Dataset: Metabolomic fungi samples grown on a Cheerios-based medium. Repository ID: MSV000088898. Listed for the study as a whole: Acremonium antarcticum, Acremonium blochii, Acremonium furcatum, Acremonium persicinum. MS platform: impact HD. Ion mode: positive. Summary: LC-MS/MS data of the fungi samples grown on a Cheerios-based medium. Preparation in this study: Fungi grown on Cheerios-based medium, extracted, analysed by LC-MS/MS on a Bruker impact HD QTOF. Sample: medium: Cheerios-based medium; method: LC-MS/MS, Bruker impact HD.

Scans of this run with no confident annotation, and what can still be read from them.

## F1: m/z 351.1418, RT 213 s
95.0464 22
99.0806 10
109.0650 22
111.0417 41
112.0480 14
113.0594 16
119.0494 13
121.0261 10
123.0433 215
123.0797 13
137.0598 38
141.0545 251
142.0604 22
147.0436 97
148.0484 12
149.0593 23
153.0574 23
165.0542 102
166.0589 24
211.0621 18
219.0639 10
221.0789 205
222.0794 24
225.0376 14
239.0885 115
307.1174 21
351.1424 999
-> Likely formula C16H24O7 ([M+Na]+, ion C16H24NaO7+). This scan alone may not settle the call. Estimated probability 0.93.
Peak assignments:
  m/z 95.0464 C4H8NaO+
  m/z 99.0806 C6H11O+
  m/z 109.0650 C7H9O+
  m/z 111.0417 C4H8NaO2+
  m/z 113.0594 C6H9O2+
  m/z 119.0494 C8H7O+
  m/z 121.0261 C5H6NaO2+
  m/z 137.0598 C8H9O2+
  m/z 141.0545 C7H9O3+
  m/z 147.0436 C9H7O2+
  m/z 149.0593 C9H9O2+
  m/z 165.0542 C9H9O3+
  m/z 219.0639 C10H12NaO4+
  m/z 239.0885 C10H16NaO5+
  m/z 351.1424 precursor
Possible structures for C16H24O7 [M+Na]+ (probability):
  CC(O)CC(=O)OC(C)CC=CC(=O)OC(C)CC=CC(=O)O (in silico): 0.11
  none of these: 0.89

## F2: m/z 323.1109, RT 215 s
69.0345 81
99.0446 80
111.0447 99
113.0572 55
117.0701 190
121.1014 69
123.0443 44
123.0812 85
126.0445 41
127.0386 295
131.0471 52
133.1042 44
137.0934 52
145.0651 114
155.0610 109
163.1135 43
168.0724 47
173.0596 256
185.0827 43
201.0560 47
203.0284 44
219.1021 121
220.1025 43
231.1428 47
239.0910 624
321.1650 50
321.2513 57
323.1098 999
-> Best ion formula, uncertain: C14H20NaO7+. Another ion of the same compound would help confirm this. Estimated probability 0.69.
Peak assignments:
  m/z 69.0345 C4H5O+
  m/z 99.0446 C5H7O2+
  m/z 111.0447 C6H7O2+
  m/z 113.0572 C4H10NaO2+
  m/z 117.0701 C9H9+
  m/z 121.1014 C9H13+
  m/z 127.0386 C6H7O3+
  m/z 131.0471 C7H8NaO+
  m/z 137.0934 C7H14NaO+
  m/z 145.0651 C10H9O+
  m/z 173.0596 C11H9O2+
  m/z 219.1021 C13H15O3+
  m/z 239.0910 C12H15O5+ (C2H5NaO2 lost)
  m/z 323.1098 precursor

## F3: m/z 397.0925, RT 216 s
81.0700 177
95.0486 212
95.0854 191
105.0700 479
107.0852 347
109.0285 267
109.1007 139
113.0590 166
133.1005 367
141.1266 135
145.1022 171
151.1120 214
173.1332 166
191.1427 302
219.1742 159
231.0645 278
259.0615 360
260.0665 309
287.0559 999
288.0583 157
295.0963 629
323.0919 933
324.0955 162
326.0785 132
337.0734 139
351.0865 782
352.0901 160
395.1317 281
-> Likely formula C21H16O8 ([M+H]+, ion C21H17O8+). Estimated probability 0.79.
Peak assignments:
  m/z 81.0700 C6H9+
  m/z 95.0486 C6H7O+
  m/z 105.0700 C8H9+
  m/z 109.0285 C6H5O2+
  m/z 113.0590 C6H9O2+
  m/z 231.0645 C13H11O4+
  m/z 259.0615 C14H11O5+
  m/z 287.0559 C15H11O6+
  m/z 295.0963 C18H15O4+
  m/z 323.0919 C19H15O5+ (C2H2O3 lost)
  m/z 351.0865 C20H15O6+ (CH2O2 lost)
Possible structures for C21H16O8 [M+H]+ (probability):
  CC1=CC(=O)C2(O)C(=O)C3=C(O)C(=O)C4=C(Oc5cc(C)cc(O)c5O4)C3(C)C12: 0.20
  none of these: 0.80

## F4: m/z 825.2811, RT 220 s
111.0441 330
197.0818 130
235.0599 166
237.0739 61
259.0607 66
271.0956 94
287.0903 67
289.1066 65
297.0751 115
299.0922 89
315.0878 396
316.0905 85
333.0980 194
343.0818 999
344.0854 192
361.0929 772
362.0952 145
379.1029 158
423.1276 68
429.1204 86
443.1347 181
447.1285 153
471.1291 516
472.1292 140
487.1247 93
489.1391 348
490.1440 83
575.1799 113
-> Best ion formula, uncertain: C38H49O20+. Another ion of the same compound would help confirm this. Estimated probability 0.56.
Peak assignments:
  m/z 111.0441 C6H7O2+
  m/z 197.0818 C10H13O4+
  m/z 235.0599 C12H11O5+
  m/z 237.0739 C12H13O5+
  m/z 259.0607 C14H11O5+
  m/z 271.0956 C16H15O4+
  m/z 287.0903 C16H15O5+
  m/z 289.1066 C16H17O5+
  m/z 297.0751 C17H13O5+
  m/z 299.0922 C17H15O5+
  m/z 315.0878 C17H15O6+
  m/z 333.0980 C17H17O7+
  m/z 343.0818 C18H15O7+
  m/z 361.0929 C18H17O8+
  m/z 379.1029 C18H19O9+
  m/z 423.1276 C20H23O10+
  m/z 447.1285 C22H23O10+
  m/z 471.1291 C24H23O10+
  m/z 489.1391 C24H25O11+
  m/z 575.1799 C21H35O18+

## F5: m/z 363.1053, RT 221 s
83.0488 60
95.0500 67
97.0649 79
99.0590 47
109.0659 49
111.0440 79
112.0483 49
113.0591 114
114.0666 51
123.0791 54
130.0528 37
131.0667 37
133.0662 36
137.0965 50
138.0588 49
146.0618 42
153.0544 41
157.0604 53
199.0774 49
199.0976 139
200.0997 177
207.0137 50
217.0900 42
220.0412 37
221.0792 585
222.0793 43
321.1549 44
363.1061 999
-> Best ion formula, uncertain: C18H19O8+. This scan alone may not settle the call. Estimated probability 0.75.
Peak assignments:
  m/z 83.0488 C5H7O+
  m/z 95.0500 C6H7O+
  m/z 97.0649 C6H9O+
  m/z 109.0659 C7H9O+
  m/z 111.0440 C6H7O2+
  m/z 113.0591 C6H9O2+
  m/z 137.0965 C9H13O+
  m/z 153.0544 C8H9O3+
  m/z 199.0976 C10H15O4+
  m/z 207.0137 C6H7O8+
  m/z 221.0792 C12H13O4+
  m/z 363.1061 precursor

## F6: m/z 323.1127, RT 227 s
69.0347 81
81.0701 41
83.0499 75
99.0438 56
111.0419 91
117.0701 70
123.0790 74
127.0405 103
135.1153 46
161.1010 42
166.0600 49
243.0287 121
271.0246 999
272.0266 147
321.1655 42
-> By mass alone: 117.0701 C9H9+, 83.0499 C5H7O+, 69.0347 C4H5O+. Formula: undetermined. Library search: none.

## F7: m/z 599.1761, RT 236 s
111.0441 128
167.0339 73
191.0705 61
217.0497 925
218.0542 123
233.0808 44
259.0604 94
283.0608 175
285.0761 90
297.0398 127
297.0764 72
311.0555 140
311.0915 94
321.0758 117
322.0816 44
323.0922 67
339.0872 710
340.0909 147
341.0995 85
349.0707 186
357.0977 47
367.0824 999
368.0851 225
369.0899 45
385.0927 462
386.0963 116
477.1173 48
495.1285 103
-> Likely formula C30H30O13 ([M+H]+, ion C30H31O13+). Estimated probability 0.82.
Peak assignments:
  m/z 111.0441 C6H7O2+
  m/z 167.0339 C8H7O4+
  m/z 191.0705 C11H11O3+
  m/z 217.0497 C12H9O4+
  m/z 233.0808 C13H13O4+
  m/z 259.0604 C14H11O5+
  m/z 283.0608 C16H11O5+
  m/z 285.0761 C16H13O5+
  m/z 297.0398 C16H9O6+
  m/z 297.0764 C17H13O5+
  m/z 311.0555 C17H11O6+
  m/z 311.0915 C18H15O5+
  m/z 321.0758 C19H13O5+
  m/z 323.0922 C19H15O5+
  m/z 339.0872 C19H15O6+
  m/z 341.0995 C19H17O6+
  m/z 349.0707 C20H13O6+
  m/z 357.0977 C19H17O7+
  m/z 367.0824 C20H15O7+
  m/z 385.0927 C20H17O8+
  m/z 477.1173 C26H21O9+
  m/z 495.1285 C26H23O10+

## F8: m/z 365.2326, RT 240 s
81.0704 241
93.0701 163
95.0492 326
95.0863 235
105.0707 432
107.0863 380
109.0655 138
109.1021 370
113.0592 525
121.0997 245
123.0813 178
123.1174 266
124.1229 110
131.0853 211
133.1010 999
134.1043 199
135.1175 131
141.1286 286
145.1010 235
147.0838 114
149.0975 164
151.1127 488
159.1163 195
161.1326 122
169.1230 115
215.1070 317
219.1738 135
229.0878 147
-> Best ion formula, uncertain: C21H33O5+. Estimated probability 0.88.
Peak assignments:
  m/z 81.0704 C6H9+
  m/z 93.0701 C7H9+
  m/z 95.0492 C6H7O+
  m/z 95.0863 C7H11+
  m/z 105.0707 C8H9+
  m/z 107.0863 C8H11+
  m/z 109.0655 C7H9O+
  m/z 109.1021 C8H13+
  m/z 113.0592 C6H9O2+
  m/z 121.0997 C9H13+
  m/z 123.1174 C9H15+
  m/z 131.0853 C10H11+
  m/z 133.1010 C10H13+
  m/z 135.1175 C10H15+
  m/z 145.1010 C11H13+
  m/z 159.1163 C12H15+
  m/z 161.1326 C12H17+
  m/z 169.1230 C10H17O2+
  m/z 219.1738 C15H23O+

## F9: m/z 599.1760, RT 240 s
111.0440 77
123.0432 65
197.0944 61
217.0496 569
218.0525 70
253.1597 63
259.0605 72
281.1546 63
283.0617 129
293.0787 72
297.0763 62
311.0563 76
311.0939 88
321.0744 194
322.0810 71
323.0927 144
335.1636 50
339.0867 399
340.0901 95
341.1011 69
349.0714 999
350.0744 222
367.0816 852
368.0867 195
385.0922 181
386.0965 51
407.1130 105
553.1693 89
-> Likely formula C30H30O13 ([M+H]+, ion C30H31O13+). Estimated probability 0.82.
Peak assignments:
  m/z 111.0440 C6H7O2+
  m/z 197.0944 C14H13O+
  m/z 217.0496 C12H9O4+
  m/z 253.1597 C18H21O+
  m/z 259.0605 C14H11O5+
  m/z 281.1546 C19H21O2+
  m/z 283.0617 C16H11O5+
  m/z 293.0787 C18H13O4+
  m/z 297.0763 C17H13O5+
  m/z 311.0563 C17H11O6+
  m/z 311.0939 C11H19O10+
  m/z 321.0744 C19H13O5+
  m/z 323.0927 C19H15O5+
  m/z 335.1636 C22H23O3+
  m/z 339.0867 C19H15O6+
  m/z 341.1011 C19H17O6+
  m/z 349.0714 C20H13O6+
  m/z 367.0816 C20H15O7+
  m/z 385.0922 C20H17O8+
  m/z 407.1130 C23H19O7+
  m/z 553.1693 C29H29O11+ (CH2O2 lost)

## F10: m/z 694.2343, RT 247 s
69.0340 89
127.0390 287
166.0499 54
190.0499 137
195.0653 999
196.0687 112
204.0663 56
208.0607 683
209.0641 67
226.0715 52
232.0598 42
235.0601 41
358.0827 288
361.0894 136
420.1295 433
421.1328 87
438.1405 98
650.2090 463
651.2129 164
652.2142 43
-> Formula candidates: C32H40NO16+ 0.53. Under C32H40NO16+: peaks explained: 650.2090 C30H36NO15+, 438.1405 C20H24NO10+, 420.1295 C20H22NO9+, 361.0894 C18H17O8+, 235.0601 C12H11O5+, 232.0598 C12H10NO4+, 226.0715 C10H12NO5+, 208.0607 C10H10NO4+, 204.0663 C11H10NO3+, 195.0653 C10H11O4+, 190.0499 C10H8NO3+, 166.0499 C8H8NO3+, 127.0390 C6H7O3+, 69.0340 C4H5O+. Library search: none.

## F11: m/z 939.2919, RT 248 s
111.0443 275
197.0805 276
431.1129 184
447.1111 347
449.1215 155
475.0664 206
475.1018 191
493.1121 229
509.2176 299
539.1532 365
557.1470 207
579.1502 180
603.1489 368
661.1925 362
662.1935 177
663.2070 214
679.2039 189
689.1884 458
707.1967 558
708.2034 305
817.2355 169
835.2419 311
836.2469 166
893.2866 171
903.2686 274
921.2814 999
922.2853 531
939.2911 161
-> Precursor loses H2O to 921.2814, 2 H2O to 903.2686, CH2O2 to 893.2866. Formula: undetermined. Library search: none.

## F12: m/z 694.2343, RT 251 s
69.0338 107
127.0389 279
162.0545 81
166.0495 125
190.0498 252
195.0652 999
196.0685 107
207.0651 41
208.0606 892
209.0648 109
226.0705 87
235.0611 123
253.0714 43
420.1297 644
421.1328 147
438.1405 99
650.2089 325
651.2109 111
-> Formula candidates: C32H40NO16+ 0.42. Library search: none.

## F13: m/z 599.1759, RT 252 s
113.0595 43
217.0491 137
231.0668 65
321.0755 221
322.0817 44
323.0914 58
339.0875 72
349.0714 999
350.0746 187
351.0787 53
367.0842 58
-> Likely formula C30H30O13 ([M+H]+, ion C30H31O13+). This scan alone may not settle the call. Estimated probability 0.75.
Peak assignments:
  m/z 113.0595 C6H9O2+
  m/z 217.0491 C12H9O4+
  m/z 321.0755 C19H13O5+
  m/z 323.0914 C19H15O5+
  m/z 339.0875 C19H15O6+
  m/z 349.0714 C20H13O6+
  m/z 367.0842 C13H19O12+

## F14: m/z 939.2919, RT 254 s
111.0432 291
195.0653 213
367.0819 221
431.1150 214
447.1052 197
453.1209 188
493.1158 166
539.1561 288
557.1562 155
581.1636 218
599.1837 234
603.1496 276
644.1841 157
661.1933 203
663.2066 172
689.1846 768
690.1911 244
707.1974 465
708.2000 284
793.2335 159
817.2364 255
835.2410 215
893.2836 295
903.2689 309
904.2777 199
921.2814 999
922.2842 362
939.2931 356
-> Precursor loses H2O to 921.2814, 2 H2O to 903.2689, CH2O2 to 893.2836, C6H10O4 to 793.2335. Formula: undetermined. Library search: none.

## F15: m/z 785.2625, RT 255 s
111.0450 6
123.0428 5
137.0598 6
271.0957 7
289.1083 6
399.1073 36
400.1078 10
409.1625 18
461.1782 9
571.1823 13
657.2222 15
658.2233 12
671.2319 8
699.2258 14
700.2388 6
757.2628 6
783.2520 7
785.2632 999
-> Precursor loses CO to 757.2628. By mass alone: 111.0450 C6H7O2+. Formula: undetermined. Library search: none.

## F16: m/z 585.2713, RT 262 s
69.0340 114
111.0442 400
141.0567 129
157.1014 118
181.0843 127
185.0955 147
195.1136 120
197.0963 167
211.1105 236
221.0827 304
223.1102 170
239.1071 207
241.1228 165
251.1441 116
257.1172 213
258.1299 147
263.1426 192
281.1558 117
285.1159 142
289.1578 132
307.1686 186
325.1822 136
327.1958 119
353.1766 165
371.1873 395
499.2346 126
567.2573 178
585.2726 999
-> Precursor loses H2O to 567.2573. By mass alone: 157.1014 C12H13+. Formula candidates: C33H37N4O6+ 0.12. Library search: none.

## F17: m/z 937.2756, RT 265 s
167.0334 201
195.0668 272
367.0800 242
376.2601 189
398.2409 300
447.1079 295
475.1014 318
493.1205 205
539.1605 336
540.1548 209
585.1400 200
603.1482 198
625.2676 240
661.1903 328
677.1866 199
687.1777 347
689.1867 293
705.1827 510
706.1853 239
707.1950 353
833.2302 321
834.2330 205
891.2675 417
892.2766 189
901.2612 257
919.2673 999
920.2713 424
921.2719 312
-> Precursor loses H2O to 919.2673, CH2O2 to 891.2675. Formula: undetermined. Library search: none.

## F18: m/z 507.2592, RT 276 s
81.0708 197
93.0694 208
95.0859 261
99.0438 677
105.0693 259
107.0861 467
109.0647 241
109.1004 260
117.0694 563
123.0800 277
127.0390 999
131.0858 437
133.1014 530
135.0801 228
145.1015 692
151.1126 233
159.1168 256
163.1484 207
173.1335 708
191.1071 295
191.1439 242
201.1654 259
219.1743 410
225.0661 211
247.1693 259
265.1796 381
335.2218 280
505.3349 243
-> Best ion formula, uncertain: C27H39O9+. Estimated probability 0.63.
Peak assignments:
  m/z 81.0708 C6H9+
  m/z 93.0694 C7H9+
  m/z 95.0859 C7H11+
  m/z 99.0438 C5H7O2+
  m/z 105.0693 C8H9+
  m/z 107.0861 C8H11+
  m/z 109.0647 C7H9O+
  m/z 109.1004 C8H13+
  m/z 117.0694 C9H9+
  m/z 127.0390 C6H7O3+
  m/z 131.0858 C10H11+
  m/z 133.1014 C10H13+
  m/z 135.0801 C9H11O+
  m/z 145.1015 C11H13+
  m/z 151.1126 C10H15O+
  m/z 159.1168 C12H15+
  m/z 163.1484 C12H19+
  m/z 191.1071 C12H15O2+
  m/z 191.1439 C13H19O+
  m/z 219.1743 C15H23O+
  m/z 247.1693 C16H23O2+
  m/z 265.1796 C16H25O3+
  m/z 335.2218 C20H31O4+

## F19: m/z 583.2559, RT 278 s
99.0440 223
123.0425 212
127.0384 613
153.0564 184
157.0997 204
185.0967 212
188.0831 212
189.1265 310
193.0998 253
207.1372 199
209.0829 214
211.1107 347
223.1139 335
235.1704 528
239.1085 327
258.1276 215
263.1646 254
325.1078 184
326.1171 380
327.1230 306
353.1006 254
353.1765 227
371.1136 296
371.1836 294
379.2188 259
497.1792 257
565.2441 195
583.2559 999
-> Precursor loses H2O to 565.2441. Formula candidates: C33H35N4O6+ 0.10. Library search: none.
